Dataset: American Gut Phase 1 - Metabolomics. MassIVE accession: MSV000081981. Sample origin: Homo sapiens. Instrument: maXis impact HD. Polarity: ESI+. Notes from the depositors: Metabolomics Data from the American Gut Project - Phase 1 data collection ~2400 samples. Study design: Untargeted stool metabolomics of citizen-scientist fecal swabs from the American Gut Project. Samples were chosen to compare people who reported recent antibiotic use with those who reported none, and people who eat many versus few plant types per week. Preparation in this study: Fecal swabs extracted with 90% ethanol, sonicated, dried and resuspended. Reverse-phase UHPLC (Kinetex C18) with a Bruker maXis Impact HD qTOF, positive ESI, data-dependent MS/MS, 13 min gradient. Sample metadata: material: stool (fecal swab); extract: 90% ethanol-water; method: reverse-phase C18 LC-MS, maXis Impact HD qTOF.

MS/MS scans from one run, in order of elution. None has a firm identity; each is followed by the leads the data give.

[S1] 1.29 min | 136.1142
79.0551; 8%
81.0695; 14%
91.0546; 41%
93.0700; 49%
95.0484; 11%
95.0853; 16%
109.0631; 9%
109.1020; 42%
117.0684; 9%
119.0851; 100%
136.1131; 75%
By mass alone: 91.0546 C7H7+.

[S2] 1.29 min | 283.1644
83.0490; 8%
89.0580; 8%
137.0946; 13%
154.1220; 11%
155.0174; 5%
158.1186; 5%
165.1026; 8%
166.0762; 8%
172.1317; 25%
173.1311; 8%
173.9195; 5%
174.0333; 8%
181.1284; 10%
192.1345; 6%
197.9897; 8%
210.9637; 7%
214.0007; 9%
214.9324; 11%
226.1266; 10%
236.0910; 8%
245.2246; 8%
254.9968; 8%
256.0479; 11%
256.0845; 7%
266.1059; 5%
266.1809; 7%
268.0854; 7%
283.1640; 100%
Mass differences fit C5H7NO3 to 154.1220. By mass alone: 165.1026 C9H13N2O+, 83.0490 C5H7O+.

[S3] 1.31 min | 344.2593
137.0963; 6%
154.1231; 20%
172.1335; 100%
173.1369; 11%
By mass alone: 172.1335 C9H18NO2+, 154.1231 C9H16NO+, 137.0963 C9H13O+. Candidate ion formulas, none certain: C22H34NO2+ 0.47.

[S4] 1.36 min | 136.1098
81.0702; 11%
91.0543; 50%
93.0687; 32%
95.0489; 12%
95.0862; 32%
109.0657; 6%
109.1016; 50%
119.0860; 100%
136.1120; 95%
Unassigned.

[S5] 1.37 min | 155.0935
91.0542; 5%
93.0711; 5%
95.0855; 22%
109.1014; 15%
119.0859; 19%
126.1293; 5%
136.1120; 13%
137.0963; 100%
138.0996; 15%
By mass alone: 109.1014 C8H13+, 95.0855 C7H11+.

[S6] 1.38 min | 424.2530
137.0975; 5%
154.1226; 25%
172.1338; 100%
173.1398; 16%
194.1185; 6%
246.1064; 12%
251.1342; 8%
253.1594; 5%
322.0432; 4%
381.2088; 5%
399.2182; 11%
By mass alone: 172.1338 C9H18NO2+, 154.1226 C9H16NO+. Candidate ion formulas, none certain: C23H38NO4S+ 0.08.

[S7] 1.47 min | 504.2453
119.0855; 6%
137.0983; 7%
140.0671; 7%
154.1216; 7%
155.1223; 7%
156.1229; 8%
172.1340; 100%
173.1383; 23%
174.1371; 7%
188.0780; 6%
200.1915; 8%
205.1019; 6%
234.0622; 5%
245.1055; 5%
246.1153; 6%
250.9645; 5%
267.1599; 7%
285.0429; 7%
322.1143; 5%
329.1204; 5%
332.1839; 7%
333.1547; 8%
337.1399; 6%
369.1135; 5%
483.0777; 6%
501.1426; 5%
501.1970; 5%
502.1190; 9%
By mass alone: 172.1340 C9H18NO2+, 119.0855 C9H11+.

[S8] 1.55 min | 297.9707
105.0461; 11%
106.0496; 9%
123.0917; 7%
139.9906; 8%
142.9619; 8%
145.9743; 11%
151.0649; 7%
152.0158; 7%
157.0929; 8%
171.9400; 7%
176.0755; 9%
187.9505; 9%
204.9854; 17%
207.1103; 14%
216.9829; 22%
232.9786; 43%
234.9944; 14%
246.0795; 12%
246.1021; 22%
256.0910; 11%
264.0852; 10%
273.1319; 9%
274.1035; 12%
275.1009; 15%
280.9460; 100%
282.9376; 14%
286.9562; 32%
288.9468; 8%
Not annotated.

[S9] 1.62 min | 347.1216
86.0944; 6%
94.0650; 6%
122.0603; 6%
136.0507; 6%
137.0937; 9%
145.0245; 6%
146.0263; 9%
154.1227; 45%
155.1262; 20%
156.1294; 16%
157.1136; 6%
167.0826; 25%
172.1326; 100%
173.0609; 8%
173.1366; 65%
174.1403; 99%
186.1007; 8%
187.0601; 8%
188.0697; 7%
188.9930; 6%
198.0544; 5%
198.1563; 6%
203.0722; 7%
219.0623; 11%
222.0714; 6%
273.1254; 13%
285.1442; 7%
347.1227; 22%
By mass alone: 154.1227 C9H16NO+, 122.0603 C7H8NO+, 94.0650 C6H8N+.

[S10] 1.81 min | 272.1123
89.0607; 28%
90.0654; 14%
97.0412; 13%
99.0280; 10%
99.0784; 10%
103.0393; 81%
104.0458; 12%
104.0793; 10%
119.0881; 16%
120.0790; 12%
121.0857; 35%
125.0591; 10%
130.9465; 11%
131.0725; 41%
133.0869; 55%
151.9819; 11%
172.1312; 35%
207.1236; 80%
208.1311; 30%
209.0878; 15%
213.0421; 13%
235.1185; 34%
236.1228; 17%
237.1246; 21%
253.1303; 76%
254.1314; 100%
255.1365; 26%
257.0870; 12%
By mass alone: 121.0857 C5H13O3+, 103.0393 C4H7O3+.

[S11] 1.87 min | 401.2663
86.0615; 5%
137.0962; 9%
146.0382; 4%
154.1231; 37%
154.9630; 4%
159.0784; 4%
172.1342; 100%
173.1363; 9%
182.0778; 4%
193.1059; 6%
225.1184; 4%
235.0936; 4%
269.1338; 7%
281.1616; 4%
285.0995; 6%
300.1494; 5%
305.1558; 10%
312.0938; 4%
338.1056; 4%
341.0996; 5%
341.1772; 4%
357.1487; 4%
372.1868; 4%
By mass alone: 154.1231 C9H16NO+, 137.0962 C9H13O+.

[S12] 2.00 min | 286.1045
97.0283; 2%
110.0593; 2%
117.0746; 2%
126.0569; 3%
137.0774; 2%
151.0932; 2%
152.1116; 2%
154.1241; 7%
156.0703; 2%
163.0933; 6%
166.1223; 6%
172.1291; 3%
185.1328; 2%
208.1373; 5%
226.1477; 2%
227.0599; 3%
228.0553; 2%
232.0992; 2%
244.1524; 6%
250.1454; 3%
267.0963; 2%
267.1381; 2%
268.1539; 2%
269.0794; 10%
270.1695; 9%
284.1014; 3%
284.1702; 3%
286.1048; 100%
Tentative composition C14H17NNaO4+. This ion alone may not settle the call.

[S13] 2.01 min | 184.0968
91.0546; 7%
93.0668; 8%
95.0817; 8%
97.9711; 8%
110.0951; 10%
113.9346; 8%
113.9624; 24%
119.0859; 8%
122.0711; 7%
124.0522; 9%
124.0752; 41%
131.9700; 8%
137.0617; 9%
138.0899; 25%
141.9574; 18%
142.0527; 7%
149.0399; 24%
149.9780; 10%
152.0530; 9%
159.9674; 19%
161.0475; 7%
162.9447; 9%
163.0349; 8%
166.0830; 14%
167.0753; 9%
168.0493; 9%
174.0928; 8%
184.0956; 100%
Mass differences fit C2H4O2 to 124.0752. Likely formula C9H13NO3 ([M+H]+, ion C9H14NO3+).

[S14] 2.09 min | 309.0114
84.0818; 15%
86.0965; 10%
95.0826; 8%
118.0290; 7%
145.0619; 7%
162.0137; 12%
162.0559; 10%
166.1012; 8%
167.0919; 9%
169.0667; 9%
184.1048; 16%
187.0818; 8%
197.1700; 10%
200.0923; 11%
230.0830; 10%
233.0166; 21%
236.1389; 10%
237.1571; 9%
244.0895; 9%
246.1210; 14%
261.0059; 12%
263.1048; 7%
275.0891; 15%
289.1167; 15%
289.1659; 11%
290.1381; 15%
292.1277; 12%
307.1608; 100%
Tentative composition C11H9N4O3S2+. This ion alone may not settle the call. Much of the strong signal is not assigned to this ion.

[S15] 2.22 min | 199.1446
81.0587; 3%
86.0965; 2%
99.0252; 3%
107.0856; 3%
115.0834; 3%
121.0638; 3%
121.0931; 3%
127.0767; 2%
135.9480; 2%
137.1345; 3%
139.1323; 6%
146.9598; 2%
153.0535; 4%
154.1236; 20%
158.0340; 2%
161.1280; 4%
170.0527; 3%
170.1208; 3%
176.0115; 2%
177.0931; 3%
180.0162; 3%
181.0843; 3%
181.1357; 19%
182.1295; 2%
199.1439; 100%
Mass differences fit CH3NO to 154.1236. By mass alone: 107.0856 C8H11+, 86.0965 C5H12N+.

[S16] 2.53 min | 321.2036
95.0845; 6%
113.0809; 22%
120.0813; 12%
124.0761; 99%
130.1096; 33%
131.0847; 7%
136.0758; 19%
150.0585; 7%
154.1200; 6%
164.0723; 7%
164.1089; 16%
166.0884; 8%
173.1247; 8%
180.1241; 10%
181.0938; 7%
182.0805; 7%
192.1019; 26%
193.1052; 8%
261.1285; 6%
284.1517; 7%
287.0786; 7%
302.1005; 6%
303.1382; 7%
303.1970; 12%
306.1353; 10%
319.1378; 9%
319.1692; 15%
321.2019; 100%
By mass alone: 120.0813 C8H10N+.

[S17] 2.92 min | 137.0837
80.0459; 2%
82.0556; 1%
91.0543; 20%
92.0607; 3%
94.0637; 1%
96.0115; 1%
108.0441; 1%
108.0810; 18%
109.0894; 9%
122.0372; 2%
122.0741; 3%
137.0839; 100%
Mass differences fit CO to 109.0894. By mass alone: 108.0810 C7H10N+, 108.0441 C6H6NO+, 91.0543 C7H7+.

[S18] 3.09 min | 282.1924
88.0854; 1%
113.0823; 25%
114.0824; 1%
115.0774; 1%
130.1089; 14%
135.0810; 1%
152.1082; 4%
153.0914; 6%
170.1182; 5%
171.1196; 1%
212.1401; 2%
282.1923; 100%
By mass alone: 113.0823 C4H9N4+. Candidate ion formulas, none certain: C13H24N5O2+ 0.39.

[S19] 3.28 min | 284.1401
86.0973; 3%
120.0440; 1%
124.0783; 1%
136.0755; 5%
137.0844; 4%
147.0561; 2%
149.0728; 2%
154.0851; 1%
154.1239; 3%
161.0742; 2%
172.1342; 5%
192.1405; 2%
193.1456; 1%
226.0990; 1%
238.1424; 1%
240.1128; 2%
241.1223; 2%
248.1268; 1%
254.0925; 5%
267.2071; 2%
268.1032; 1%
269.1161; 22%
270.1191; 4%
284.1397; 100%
Likely formula C16H17N3O2 ([M+H]+, ion C16H18N3O2+).
Candidates for C16H17N3O2 [M+H]+, with the chance of each: COc1ccc(N(C)c2nc(C)nc3oc(C)cc23)cc1: 36%; COc1ccc2nc(Cc3[nH]cc(C)c(=O)c3C)[nH]c2c1: 14%; COc1ccc2c(c1)N1C=C3C(C)C(=O)C(C)=CN3C1N2: 4%; COc1ccc2nc(-n3cc(C)c(=O)c(C)c3C)[nH]c2c1: 3%; none of these: 43%
